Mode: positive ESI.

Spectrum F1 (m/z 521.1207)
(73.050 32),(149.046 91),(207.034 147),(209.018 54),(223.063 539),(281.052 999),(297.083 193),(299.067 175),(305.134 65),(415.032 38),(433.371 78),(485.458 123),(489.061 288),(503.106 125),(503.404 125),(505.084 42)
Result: Likely siloxane background ion. Observed at 4.7 min.

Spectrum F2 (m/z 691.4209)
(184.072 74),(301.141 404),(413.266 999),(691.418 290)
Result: Ion formula probably C40H60NaO8+. A better scan would help confirm this. Observed at 4.1 min.

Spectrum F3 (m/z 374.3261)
(67.054 45) "C5H7+",(83.087 35),(95.087 53) "C7H11+",(97.101 48) "C7H13+",(109.100 34),(111.122 48),(121.102 137) "C9H13+",(135.118 58) "C10H15+",(149.136 42),(153.126 53) "C10H17O+",(165.161 47),(247.243 227) "C18H31+",(265.252 596) "C18H33O+",(283.266 110),(325.270 41),(339.290 824) "C21H39O3+",(357.302 999) "C21H41O4+",(374.322 199) "C21H44NO4+ (precursor)"
Result: Probably MG 18:1, C21H40O4, as [M+NH4]+. Observed at 3.0 min.

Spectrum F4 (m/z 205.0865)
(65.044 155),(121.028 154) "C7H5O2+",(149.023 999) "C8H5O3+",(163.059 49),(169.969 84),(188.144 70)
Result: [M+H-H2O]+ of C12H14O4; probably Monobutyl phthalate, CCCCOC(=O)c1ccccc1C(=O)O or a near isomer. Observed at 3.9 min.
Possible structures for C12H14O4 [M+H-H2O]+ (probability): 38% Monobutyl phthalate, CCCCOC(=O)c1ccccc1C(=O)O; 62% something else

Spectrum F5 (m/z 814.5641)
(184.073 182) "C5H15NO4P+",(631.480 8),(644.433 15),(755.477 14),(778.536 55) "C44H77NO8P+",(793.992 8),(796.551 244) "C44H79NO9P+",(814.560 999) "C44H81NO10P+ (precursor)"
Result: Ion formula probably C44H81NO10P+. Observed at 3.8 min.

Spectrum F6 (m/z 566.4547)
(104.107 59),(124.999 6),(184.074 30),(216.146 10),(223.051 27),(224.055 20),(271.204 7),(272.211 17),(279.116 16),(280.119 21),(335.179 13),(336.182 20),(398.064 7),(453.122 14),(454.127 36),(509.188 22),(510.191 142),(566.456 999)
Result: Ion formula probably C30H65NO6P+. Observed at 4.9 min.

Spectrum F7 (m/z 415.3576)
(88.114 62),(95.084 58),(119.087 504),(133.063 31),(151.075 539) "C9H11O2+",(161.095 76) "C11H13O+",(163.108 42),(165.092 179) "C10H13O2+",(173.092 52),(177.091 244) "C11H13O2+",(191.108 265) "C12H15O2+",(205.121 133) "C13H17O2+",(247.200 125),(303.146 260),(313.205 71),(341.307 123),(355.070 150),(415.358 999) "C28H47O2+ (precursor)"
Result: The ion is C28H47O2+. A better scan would help confirm this. Observed at 5.1 min.
Possible structures for C28H46O2 [M+H]+ (probability): 14% CC(C)=CCCC(C)CCCC(C)CCCC1(C)CCc2cc(O)c(C)c(C)c2O1; 6% CC(C)=CCCC(C)CCCC(C)CCCC1(C)CCc2c(C)c(O)cc(C)c2O1; 80% something else

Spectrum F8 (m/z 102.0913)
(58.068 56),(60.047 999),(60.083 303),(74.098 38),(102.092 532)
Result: Ion formula probably C5H12NO+. Observed at 3.2 min.

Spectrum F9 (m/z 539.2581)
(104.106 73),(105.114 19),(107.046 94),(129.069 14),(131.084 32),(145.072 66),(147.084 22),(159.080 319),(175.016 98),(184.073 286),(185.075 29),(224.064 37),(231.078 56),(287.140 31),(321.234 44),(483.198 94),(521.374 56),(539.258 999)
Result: Fragments with one fitting formula: 105.114 C3H13N4+, 104.106 C5H14NO+. Observed at 3.0 min.

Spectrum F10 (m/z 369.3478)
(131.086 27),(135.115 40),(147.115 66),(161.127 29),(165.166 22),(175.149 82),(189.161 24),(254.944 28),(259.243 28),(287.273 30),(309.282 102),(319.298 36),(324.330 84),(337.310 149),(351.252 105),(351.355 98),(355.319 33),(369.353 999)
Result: Fragments with one fitting formula: 131.086 C10H11+. Observed at 4.2 min.

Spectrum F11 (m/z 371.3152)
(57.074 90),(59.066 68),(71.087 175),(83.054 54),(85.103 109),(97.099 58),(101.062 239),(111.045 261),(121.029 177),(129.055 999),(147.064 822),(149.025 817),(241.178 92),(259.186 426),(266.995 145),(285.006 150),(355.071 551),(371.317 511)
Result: The ion is C22H43O4+. A better scan would help confirm this. Observed at 5.1 min.

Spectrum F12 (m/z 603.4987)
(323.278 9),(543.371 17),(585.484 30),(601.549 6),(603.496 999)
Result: Ion formula probably C38H67O5+. Observed at 3.6 min.

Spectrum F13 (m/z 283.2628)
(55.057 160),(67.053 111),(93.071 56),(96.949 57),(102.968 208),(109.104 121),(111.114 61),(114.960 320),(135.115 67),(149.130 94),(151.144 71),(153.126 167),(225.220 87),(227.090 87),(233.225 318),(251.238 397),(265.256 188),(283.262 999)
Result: Probably FA 17:1 methyl ester, C18H34O2, as [M+H]+. Observed at 2.3 min.

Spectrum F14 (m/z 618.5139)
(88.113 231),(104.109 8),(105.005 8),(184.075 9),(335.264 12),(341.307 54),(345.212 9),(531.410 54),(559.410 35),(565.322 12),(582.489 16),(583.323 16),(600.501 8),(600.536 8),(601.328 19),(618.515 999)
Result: Fragments with one fitting formula: 88.113 C5H14N+. Candidate ion formulas, none certain: C35H72NO5S+, score 0.10. Observed at 5.8 min.

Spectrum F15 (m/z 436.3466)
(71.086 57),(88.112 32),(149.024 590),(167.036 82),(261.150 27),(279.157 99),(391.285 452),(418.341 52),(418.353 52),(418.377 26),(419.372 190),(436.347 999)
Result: Fragments with one fitting formula: 88.112 C5H14N+, 71.086 C5H11+. Observed at 3.7 min.

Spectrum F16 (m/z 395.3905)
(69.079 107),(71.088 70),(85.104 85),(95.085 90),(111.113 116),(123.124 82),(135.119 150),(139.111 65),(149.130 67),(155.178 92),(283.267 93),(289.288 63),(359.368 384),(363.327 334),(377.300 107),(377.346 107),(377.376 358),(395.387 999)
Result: Ion formula probably C26H51O2+. Observed at 3.7 min.

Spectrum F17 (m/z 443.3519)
(93.073 24),(133.065 32) "C9H9O+",(149.058 15),(179.070 86) "C10H11O3+",(191.103 26),(193.084 43),(229.121 14) "C15H17O2+",(233.116 9) "C14H17O3+",(257.153 40) "C17H21O2+",(287.271 21),(305.291 22),(383.294 73) "C26H39O2+",(407.339 38),(425.340 103) "C29H45O2+",(443.350 999) "C29H47O3+ (precursor)"
Result: Ion formula probably C29H47O3+. Observed at 4.5 min.

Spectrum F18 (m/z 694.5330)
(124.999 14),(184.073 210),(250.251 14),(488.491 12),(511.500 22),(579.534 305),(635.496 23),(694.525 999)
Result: Likely inorganic or metal-containing ion. Observed at 5.5 min.

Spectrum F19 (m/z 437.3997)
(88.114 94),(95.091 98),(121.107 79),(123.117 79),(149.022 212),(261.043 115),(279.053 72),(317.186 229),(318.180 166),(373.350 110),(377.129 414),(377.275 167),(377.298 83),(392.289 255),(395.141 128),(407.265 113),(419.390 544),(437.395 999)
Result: Ion formula probably C28H53O3+. Observed at 4.5 min.

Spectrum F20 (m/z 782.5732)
(184.073 164) "C5H15NO4P+",(185.075 9),(577.519 7) "C37H69O4+",(599.506 11),(623.504 5),(641.517 7),(723.490 28) "C41H72O8P+",(764.518 11),(764.551 21),(782.571 999) "C44H81NO8P+ (precursor)"
Result: Ion formula probably C44H81NO8P+. Observed at 4.3 min.

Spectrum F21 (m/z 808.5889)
(184.073 173) "C5H15NO4P+",(625.521 32),(749.512 64) "C43H74O8P+",(790.577 120) "C46H81NO7P+",(808.588 999) "C46H83NO8P+ (precursor)"
Result: Probably PC 38:5, C46H82NO8P, as [M+H]+. Observed at 5.2 min.

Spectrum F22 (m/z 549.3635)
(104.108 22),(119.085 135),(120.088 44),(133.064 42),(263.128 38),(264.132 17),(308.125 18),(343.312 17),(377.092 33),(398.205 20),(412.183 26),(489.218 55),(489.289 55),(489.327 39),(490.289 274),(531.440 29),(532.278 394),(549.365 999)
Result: Losses from the precursor: C3H9N to 490.289. Fragments with one fitting formula: 119.085 C9H11+, 104.108 C5H14NO+. Observed at 2.4 min.

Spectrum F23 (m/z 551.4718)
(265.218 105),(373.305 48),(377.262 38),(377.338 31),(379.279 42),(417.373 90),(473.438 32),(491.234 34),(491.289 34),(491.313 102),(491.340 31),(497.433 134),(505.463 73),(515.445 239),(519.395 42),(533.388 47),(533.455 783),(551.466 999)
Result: Candidate ion formulas, none certain: C34H63O5+, score 0.50. Observed at 3.1 min.

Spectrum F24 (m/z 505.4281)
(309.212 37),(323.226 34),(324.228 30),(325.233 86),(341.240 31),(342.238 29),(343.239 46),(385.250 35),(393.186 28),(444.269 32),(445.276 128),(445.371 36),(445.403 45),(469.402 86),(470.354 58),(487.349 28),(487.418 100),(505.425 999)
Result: Losses from the precursor: H2O to 487.418. Observed at 3.2 min.

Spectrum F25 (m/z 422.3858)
(89.059 164),(133.085 185),(195.123 670) "C8H19O5+",(223.155 208) "C10H23O5+",(280.267 62),(314.997 86),(321.214 96),(323.227 630),(327.037 147),(339.216 137),(341.235 193),(357.236 70),(381.182 118),(381.268 109),(404.322 131),(404.354 424),(405.219 168),(405.360 999) "C23H49O5+"
Result: [M+NH4]+ of C23H48O5; a weak lead is 2-[2-[2-(2-pentadecoxyethoxy)ethoxy]ethoxy]ethanol, CCCCCCCCCCCCCCCOCCOCCOCCOCCO or something close to it. Observed at 3.1 min.
Possible structures for C23H48O5 [M+NH4]+ (probability): 40% 2-[2-[2-(2-pentadecoxyethoxy)ethoxy]ethoxy]ethanol, CCCCCCCCCCCCCCCOCCOCCOCCOCCO; 60% something else

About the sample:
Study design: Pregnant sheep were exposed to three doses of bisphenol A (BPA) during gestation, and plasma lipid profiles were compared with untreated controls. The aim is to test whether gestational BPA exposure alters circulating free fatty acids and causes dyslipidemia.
Run type: pooled QC
Project: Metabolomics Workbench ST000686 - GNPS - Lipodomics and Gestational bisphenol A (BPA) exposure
